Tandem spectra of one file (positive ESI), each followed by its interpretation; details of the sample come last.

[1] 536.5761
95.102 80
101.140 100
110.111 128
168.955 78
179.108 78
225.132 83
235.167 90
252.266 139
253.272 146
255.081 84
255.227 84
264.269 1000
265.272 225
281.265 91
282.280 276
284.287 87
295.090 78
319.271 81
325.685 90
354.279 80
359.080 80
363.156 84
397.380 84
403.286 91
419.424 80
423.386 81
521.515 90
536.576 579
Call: Best ion formula, uncertain: C36H74NO+. tR 526 s.
Annotated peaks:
- 264.269 C18H34N+
- 282.280 C18H36NO+
- 536.576 C36H74NO+ (precursor)

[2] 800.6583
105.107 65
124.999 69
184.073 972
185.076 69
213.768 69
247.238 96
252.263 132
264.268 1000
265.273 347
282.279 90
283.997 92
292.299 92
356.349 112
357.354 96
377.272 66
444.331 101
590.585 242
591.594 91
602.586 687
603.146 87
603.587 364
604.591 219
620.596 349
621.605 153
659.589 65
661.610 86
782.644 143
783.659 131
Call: Losses from the precursor: H2O to 782.644, C6H12O6 to 620.596. No confident formula. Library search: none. tR 527 s.

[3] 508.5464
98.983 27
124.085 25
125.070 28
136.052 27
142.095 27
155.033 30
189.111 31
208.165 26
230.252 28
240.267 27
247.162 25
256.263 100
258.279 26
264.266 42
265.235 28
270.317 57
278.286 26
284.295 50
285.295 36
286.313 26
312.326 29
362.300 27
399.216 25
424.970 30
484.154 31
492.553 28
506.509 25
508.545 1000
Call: Best ion formula, uncertain: C34H70NO+. tR 537 s.

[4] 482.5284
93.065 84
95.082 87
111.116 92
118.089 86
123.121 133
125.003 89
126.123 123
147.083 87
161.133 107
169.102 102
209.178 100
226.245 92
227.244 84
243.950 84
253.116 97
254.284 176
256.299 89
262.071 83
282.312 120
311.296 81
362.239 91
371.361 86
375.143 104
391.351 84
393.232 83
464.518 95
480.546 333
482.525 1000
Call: Losses from the precursor: H2O to 464.518. Low-mass fragments fit 169.102 C13H13+, 161.133 C12H17+, 111.116 C8H15+. No confident formula. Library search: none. tR 540 s.

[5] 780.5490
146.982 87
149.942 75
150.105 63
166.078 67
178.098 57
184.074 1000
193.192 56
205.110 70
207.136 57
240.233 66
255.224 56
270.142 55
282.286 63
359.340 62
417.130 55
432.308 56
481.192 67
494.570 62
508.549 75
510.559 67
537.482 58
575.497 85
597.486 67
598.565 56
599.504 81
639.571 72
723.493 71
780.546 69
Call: A weak lead: PC 36:5, C44H78NO8P, [M+H]+. tR 564 s.
Annotated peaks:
- 240.233 C15H30NO+
- 510.559 C34H72NO+
- 599.504 C39H67O4+
- 639.571 C43H75O3+
- 723.493 C41H72O8P+ loss of C3H7N
- 780.546 C44H79NO8P+ (precursor)

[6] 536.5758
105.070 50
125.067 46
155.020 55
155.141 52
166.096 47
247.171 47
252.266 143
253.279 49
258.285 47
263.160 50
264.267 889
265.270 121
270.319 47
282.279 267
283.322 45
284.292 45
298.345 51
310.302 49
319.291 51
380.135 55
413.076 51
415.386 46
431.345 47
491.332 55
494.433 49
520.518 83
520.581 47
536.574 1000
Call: Best ion formula, uncertain: C36H74NO+. tR 565 s.
Annotated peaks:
- 264.267 C18H34N+
- 282.279 C18H36NO+
- 298.345 C20H44N+
- 536.574 C36H74NO+ (precursor)

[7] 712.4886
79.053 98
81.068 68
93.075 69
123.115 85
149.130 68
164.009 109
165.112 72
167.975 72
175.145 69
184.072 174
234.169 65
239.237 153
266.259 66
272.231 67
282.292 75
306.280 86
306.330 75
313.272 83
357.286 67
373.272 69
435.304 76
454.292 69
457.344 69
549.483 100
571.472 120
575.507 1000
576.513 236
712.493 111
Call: Best ion formula, uncertain: C39H71NO8P+. tR 575 s.

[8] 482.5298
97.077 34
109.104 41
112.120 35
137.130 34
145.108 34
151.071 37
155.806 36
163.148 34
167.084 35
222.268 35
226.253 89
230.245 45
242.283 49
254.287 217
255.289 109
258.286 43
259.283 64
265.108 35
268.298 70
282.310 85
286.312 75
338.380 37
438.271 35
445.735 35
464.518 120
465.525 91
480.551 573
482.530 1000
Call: Ion formula C32H68NO+; adduct and structure open. A better scan would help confirm this. tR 576 s.

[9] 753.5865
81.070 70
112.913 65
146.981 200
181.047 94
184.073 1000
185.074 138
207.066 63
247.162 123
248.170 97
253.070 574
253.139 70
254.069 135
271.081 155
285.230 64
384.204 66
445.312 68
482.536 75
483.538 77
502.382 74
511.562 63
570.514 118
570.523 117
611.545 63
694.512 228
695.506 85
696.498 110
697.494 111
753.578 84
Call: Best ion formula, uncertain: C41H83N2NaO6P+. Another ion of the same compound would help confirm this. tR 579 s.
Annotated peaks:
- 81.070 C6H9+
- 146.981 C2H5NaO4P+
- 271.081 C9H17N2NaO4P+
- 694.512 C38H74NNaO6P+ loss of C3H9N
- 695.506 C37H73N2NaO6P+ loss of C4H10
- 753.578 C41H83N2NaO6P+ (precursor)

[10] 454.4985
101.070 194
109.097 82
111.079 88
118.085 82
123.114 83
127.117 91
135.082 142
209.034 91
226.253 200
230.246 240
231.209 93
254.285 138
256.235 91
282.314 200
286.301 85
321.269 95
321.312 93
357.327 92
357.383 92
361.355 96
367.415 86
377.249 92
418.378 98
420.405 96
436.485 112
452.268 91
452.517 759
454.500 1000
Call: Best ion formula, uncertain: C30H64NO+. tR 586 s.

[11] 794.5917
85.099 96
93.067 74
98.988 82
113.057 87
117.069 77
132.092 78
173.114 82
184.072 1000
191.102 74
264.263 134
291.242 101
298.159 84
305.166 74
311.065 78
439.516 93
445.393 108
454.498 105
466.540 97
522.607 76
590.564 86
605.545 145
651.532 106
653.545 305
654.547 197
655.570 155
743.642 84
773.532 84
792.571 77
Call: Best ion formula, uncertain: C42H85NO10P+. Class: Glycerophospholipids. tR 598 s.
Annotated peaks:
- 117.069 C9H9+
- 298.159 C22H20N+
- 454.498 C30H64NO+
- 590.564 C35H77NO3P+
- 651.532 C36H76O7P+
- 653.545 C36H78O7P+
- 654.547 C35H77NO7P+

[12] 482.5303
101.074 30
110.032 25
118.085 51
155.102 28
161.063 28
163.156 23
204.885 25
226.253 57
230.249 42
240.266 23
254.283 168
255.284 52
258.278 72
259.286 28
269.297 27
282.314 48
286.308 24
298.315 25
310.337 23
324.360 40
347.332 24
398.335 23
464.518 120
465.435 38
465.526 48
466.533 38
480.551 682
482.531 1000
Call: Likely formula C32H67NO ([M+H]+, ion C32H68NO+). tR 610 s.

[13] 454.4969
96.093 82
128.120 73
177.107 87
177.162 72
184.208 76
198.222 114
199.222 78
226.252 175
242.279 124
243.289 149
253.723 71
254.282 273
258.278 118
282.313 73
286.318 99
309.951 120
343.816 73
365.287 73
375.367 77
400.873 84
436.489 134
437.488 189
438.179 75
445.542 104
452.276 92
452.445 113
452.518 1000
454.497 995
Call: Ion formula C30H64NO+; adduct and structure open. A better scan would help confirm this. tR 619 s.

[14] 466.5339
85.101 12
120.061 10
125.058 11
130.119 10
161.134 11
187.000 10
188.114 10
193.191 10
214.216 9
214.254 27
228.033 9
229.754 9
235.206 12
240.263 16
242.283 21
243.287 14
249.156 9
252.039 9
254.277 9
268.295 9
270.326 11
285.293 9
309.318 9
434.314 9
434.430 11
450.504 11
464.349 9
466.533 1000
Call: Best ion formula, uncertain: C32H68N+. tR 621 s.

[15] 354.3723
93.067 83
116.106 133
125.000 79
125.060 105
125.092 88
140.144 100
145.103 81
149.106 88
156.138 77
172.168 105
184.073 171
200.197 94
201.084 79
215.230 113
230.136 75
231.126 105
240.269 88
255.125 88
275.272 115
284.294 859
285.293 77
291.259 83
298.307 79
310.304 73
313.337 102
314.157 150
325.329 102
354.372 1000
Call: Likely formula C23H47NO ([M+H]+, ion C23H48NO+). tR 623 s.

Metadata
Organism listed for the study: Pseudomonas aeruginosa group
Acquired on: maXis
Setting: pH 8.5
Material: sputum culture in artificial CF medium
Data set: WinCF pH Experiments
MassIVE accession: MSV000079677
